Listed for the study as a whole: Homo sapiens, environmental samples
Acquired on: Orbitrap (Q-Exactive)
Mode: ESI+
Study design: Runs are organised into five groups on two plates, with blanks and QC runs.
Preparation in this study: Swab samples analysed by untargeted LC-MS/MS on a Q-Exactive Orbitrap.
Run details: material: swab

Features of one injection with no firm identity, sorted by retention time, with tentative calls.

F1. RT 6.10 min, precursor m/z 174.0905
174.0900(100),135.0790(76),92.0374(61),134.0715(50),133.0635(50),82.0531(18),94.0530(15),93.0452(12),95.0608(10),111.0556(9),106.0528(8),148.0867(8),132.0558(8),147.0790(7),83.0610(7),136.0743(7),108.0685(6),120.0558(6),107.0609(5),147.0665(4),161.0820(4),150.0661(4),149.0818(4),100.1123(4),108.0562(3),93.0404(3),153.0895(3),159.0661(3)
By mass alone: 134.0715 C7H8N3+, 132.0558 C7H6N3+, 120.0558 C6H6N3+, 107.0609 C6H7N2+.

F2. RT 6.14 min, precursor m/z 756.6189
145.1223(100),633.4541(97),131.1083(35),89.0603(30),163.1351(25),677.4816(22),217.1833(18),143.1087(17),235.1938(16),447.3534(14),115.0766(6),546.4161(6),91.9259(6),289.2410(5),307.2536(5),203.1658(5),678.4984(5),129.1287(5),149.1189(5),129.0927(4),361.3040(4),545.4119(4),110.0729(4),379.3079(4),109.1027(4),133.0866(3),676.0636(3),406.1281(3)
Ion formula probably C40H86NO11+. A better scan would help confirm this. (p = 0.77).
Fragment ions: 145.1223 C8H17O2+; 163.1351 C11H17N+•; 217.1833 C15H23N+•; 235.1938 C15H25NO+•

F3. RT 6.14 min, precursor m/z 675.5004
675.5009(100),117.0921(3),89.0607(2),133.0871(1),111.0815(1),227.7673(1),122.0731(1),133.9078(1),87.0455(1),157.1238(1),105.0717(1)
Ion formula probably C35H72NaO10+. This ion alone may not settle the call. (p = 0.68).
Fragment ions: 111.0815 C7H11O+; 117.0921 C6H13O2+; 122.0731 C8H10O+•; 675.5009 C35H72NaO10+ precursor

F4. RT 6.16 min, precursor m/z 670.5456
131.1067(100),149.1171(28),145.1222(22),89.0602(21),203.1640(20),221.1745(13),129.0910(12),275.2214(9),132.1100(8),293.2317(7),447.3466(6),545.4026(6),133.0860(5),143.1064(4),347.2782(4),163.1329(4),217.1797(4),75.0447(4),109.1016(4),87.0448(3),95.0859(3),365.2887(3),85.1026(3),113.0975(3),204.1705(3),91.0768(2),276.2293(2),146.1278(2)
Likely formula C35H72O10 ([M+NH4]+, ion C35H76NO10+). A better scan would help confirm this. (p = 0.78).
Fragment ions: 129.0910 C7H13O2+; 131.1067 C7H15O2+; 143.1064 C8H15O2+; 145.1222 C8H17O2+; 149.1171 C7H17O3+; 163.1329 C8H19O3+; 203.1640 C11H23O3+; 217.1797 C12H25O3+; 221.1745 C11H25O4+; 275.2214 C15H31O4+; 293.2317 C15H33O5+; 347.2782 C19H39O5+

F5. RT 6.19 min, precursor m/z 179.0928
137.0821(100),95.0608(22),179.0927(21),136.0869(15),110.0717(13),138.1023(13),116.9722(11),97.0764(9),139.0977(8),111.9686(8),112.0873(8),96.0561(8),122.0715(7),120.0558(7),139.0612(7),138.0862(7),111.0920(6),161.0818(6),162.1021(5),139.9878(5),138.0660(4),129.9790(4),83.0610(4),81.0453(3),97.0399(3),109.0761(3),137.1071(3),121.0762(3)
Likely formula C8H10N4O ([M+H]+, ion C8H11N4O+). (p = 0.84).
Fragment ions: 95.0608 C5H7N2+; 96.0561 C4H6N3+; 97.0764 C5H9N2+; 110.0717 C5H8N3+; 111.0920 C6H11N2+; 112.0873 C5H10N3+; 120.0558 C6H6N3+; 122.0715 C6H8N3+; 136.0869 C7H10N3+; 137.0821 C6H9N4+; 138.0660 C6H8N3O+; 139.0612 C5H7N4O+; 161.0818 C8H9N4+; 179.0927 C8H11N4O+ precursor

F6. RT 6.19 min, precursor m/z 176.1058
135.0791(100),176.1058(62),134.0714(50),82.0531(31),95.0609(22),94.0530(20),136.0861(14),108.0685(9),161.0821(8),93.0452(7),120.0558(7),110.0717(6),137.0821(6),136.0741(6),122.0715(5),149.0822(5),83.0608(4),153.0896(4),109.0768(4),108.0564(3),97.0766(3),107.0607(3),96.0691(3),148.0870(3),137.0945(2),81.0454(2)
By mass alone: 134.0714 C7H8N3+, 122.0715 C6H8N3+, 120.0558 C6H6N3+.

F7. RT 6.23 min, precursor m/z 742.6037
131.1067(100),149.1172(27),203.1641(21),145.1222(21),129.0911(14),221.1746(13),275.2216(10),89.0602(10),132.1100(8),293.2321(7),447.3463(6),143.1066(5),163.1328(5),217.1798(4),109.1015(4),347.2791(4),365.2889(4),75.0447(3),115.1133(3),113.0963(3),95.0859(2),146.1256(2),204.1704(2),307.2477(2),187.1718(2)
Likely formula C39H80O11 ([M+NH4]+, ion C39H84NO11+). Class: Organooxygen compounds. A better scan would help confirm this. (p = 0.80).
Fragment ions: 109.1015 C8H13+; 129.0911 C7H13O2+; 131.1067 C7H15O2+; 143.1066 C8H15O2+; 145.1222 C8H17O2+; 149.1172 C7H17O3+; 163.1328 C8H19O3+; 203.1641 C11H23O3+; 217.1798 C12H25O3+; 221.1746 C11H25O4+; 275.2216 C15H31O4+; 293.2321 C15H33O5+

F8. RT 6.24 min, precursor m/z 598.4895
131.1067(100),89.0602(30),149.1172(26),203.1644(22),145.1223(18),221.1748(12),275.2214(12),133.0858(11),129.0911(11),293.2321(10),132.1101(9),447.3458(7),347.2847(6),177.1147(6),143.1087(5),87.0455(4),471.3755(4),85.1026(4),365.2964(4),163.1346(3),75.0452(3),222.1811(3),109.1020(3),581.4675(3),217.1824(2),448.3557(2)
Ion formula probably C31H68NO9+. (p = 0.69).
Fragment ions: 129.0911 C7H13O2+; 131.1067 C7H15O2+; 145.1223 C8H17O2+; 149.1172 C7H17O3+; 203.1644 C11H23O3+; 221.1748 C11H25O4+; 275.2214 C15H31O4+; 293.2321 C15H33O5+

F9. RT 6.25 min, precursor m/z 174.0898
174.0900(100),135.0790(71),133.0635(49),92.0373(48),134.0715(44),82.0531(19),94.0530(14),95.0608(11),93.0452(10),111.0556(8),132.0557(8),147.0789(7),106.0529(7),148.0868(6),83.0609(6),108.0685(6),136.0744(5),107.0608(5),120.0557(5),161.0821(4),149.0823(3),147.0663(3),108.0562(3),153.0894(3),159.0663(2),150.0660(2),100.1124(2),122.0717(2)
Precursor loses HCN to 147.0789. By mass alone: 134.0715 C7H8N3+, 132.0557 C7H6N3+, 120.0557 C6H6N3+, 107.0608 C6H7N2+, 95.0608 C5H7N2+, 83.0609 C4H7N2+.

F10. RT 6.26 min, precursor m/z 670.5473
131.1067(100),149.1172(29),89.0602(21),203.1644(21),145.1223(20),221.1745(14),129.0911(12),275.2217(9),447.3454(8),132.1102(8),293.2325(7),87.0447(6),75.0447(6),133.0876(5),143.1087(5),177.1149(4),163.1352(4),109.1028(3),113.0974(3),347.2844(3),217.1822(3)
Likely formula C35H72O10 ([M+NH4]+, ion C35H76NO10+). A better scan would help confirm this. (p = 0.72).
Ranked candidates for C35H72O10 [M+NH4]+: CCCCCCCCCCCCCCOCC(C)OCC(C)OCC(C)OCCOCCOCCOCCOCCOCCO (0.30); CCCCCCCCCCCCCOCC(C)OCC(C)OCC(C)OCC(C)OCCOCCOCCOCCOCCO (0.04); other (0.66)
Fragment ions: 75.0447 C3H7O2+; 87.0447 C4H7O2+; 129.0911 C7H13O2+; 131.1067 C7H15O2+; 145.1223 C8H17O2+; 149.1172 C7H17O3+; 203.1644 C11H23O3+; 221.1745 C11H25O4+; 275.2217 C15H31O4+; 293.2325 C15H33O5+

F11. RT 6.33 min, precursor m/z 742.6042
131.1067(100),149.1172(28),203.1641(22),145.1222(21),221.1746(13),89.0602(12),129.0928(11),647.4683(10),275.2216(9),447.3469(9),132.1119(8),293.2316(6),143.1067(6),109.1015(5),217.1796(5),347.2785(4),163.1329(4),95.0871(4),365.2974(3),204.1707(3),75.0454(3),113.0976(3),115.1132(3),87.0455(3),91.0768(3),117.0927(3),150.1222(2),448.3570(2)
Likely formula C39H80O11 ([M+NH4]+, ion C39H84NO11+). A better scan would help confirm this. (p = 0.81).
Fragment ions: 109.1015 C8H13+; 131.1067 C7H15O2+; 143.1067 C8H15O2+; 145.1222 C8H17O2+; 149.1172 C7H17O3+; 163.1329 C8H19O3+; 203.1641 C11H23O3+; 217.1796 C12H25O3+; 221.1746 C11H25O4+; 275.2216 C15H31O4+; 293.2316 C15H33O5+; 347.2785 C19H39O5+

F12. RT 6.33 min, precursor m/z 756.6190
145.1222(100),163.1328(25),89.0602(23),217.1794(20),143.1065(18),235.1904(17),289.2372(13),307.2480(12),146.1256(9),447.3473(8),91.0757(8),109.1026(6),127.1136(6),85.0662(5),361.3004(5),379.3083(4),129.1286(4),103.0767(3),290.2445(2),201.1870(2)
Likely formula C40H82O11 ([M+NH4]+, ion C40H86NO11+). A better scan would help confirm this. (p = 0.77).
Fragment ions: 91.0757 C4H11O2+; 143.1065 C8H15O2+; 145.1222 C8H17O2+; 163.1328 C8H19O3+; 217.1794 C12H25O3+; 235.1904 C12H27O4+; 289.2372 C16H33O4+; 307.2480 C16H35O5+

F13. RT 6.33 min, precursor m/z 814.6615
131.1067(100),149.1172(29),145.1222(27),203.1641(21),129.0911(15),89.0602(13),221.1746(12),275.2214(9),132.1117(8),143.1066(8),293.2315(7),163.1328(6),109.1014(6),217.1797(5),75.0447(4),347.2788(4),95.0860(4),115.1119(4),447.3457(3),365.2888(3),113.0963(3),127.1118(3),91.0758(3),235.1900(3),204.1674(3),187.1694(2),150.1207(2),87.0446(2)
Likely formula C43H88O12 ([M+NH4]+, ion C43H92NO12+). A better scan would help confirm this. (p = 0.75).
Fragment ions: 75.0447 C3H7O2+; 109.1014 C8H13+; 129.0911 C7H13O2+; 131.1067 C7H15O2+; 143.1066 C8H15O2+; 145.1222 C8H17O2+; 149.1172 C7H17O3+; 163.1328 C8H19O3+; 203.1641 C11H23O3+; 217.1797 C12H25O3+; 221.1746 C11H25O4+; 275.2214 C15H31O4+; 293.2315 C15H33O5+; 347.2788 C19H39O5+

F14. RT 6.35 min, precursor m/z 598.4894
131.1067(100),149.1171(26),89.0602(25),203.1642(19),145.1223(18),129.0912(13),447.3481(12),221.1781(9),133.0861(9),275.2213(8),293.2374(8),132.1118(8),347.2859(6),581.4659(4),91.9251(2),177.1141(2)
Ion formula probably C31H68NO9+. (p = 0.69).
Fragment ions: 129.0912 C7H13O2+; 131.1067 C7H15O2+; 145.1223 C8H17O2+; 149.1171 C7H17O3+; 203.1642 C11H23O3+; 275.2213 C15H31O4+; 581.4659 C31H65O9+

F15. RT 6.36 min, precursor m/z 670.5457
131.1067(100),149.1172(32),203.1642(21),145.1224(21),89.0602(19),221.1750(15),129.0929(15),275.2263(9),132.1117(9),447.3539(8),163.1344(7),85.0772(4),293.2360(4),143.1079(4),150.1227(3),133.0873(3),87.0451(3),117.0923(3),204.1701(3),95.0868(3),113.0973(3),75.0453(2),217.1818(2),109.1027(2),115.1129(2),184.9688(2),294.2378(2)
By mass alone: 149.1172 C7H17O3+, 145.1224 C8H17O2+, 131.1067 C7H15O2+, 89.0602 C4H9O2+.
